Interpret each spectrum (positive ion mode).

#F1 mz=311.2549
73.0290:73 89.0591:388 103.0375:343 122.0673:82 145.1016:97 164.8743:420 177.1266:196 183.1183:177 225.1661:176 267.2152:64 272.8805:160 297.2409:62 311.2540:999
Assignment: By mass alone: 89.0591 C4H9O2+, 73.0290 C3H5O2+. Formula: undetermined. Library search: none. Retention 11.7 min.

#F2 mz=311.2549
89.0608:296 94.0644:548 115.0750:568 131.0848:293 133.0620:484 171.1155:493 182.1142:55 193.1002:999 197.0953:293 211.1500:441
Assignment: By mass alone: 94.0644 C6H8N+. Formula: undetermined. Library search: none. Retention 11.8 min.

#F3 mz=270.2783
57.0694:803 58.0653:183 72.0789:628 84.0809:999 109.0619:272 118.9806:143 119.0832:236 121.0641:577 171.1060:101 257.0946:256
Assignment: Ion formula C17H36NO+; adduct and structure open. Retention 11.8 min.

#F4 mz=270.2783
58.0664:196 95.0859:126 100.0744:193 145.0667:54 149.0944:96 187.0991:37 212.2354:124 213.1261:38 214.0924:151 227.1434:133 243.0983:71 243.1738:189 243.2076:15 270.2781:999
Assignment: Ion formula probably C17H36NO+. A better scan would help confirm this. Retention 11.8 min.

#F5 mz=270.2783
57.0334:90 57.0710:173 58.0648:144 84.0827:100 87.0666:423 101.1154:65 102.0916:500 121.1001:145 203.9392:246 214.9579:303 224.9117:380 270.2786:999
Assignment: Ion formula probably C17H36NO+. Retention 11.8 min.

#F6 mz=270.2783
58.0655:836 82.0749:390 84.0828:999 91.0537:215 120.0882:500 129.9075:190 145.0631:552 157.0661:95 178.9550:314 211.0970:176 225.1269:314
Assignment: Ion formula C17H36NO+; adduct and structure open. A better scan would help confirm this. Much of the strong signal is not assigned to this ion. Retention 11.8 min.

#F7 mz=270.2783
55.0546:254[C4H7+] 56.0511:471 57.0573:633 57.0698:999[C4H9+] 58.0660:396[C3H8N+] 128.0602:531 157.0910:281
Assignment: C17H36NO+; most likely C17H35NO as [M+H]+. No structure assigned. Retention 11.8 min.
Candidates for C17H35NO [M+H]+, with the chance of each: 3-tetradecyl-1,3-oxazolidine, CCCCCCCCCCCCCCN1CCOC1 0.39 | other 0.61

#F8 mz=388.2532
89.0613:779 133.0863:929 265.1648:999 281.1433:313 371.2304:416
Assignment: Ion formula probably C16H38NO9+. This spectrum alone may not be enough to confirm it. Much of the strong signal is not assigned to this ion. Retention 11.8 min.

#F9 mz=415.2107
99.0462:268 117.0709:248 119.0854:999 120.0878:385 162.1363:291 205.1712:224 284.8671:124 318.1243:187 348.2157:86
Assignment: Ion formula probably C24H31O6+. Retention 11.9 min.

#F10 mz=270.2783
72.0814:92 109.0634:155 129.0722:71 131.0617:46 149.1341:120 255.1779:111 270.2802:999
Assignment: Ion formula C17H36NO+; adduct and structure open. A better scan would help confirm this. Retention 11.9 min.

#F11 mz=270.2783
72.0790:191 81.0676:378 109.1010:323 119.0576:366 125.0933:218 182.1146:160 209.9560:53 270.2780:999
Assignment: Ion formula C17H36NO+; adduct and structure open. A better scan would help confirm this. Retention 11.9 min.

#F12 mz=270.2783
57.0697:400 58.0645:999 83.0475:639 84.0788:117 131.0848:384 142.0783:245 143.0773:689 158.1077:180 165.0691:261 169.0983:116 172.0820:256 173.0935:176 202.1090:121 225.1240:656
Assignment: Ion formula C17H36NO+; adduct and structure open. A better scan would help confirm this. Much of the strong signal is not assigned to this ion. Retention 11.9 min.

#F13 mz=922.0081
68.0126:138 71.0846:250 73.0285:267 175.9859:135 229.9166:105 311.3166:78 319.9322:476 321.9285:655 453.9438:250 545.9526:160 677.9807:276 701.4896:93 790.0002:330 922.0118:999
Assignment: By mass alone: 73.0285 C3H5O2+, 71.0846 C5H11+, 68.0126 C3H2NO+. Formula: undetermined. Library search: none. Retention 11.9 min.

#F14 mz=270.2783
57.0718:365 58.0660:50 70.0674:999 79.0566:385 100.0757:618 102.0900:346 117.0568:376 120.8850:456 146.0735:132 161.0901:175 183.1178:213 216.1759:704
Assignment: Ion formula probably C17H36NO+. A better scan would help confirm this. Much of the strong signal is not assigned to this ion. Retention 11.9 min.

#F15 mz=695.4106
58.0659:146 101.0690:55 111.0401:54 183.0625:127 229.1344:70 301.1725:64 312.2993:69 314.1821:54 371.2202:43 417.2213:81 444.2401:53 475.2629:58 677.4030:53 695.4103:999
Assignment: Neutral losses: H2O to 677.4030. By mass alone: 58.0659 C3H8N+. Formula: undetermined. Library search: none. Retention 12.0 min.

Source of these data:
Species: Tolypocladium inflatum
Instrument: 6545 Q-TOF LC/MS
Study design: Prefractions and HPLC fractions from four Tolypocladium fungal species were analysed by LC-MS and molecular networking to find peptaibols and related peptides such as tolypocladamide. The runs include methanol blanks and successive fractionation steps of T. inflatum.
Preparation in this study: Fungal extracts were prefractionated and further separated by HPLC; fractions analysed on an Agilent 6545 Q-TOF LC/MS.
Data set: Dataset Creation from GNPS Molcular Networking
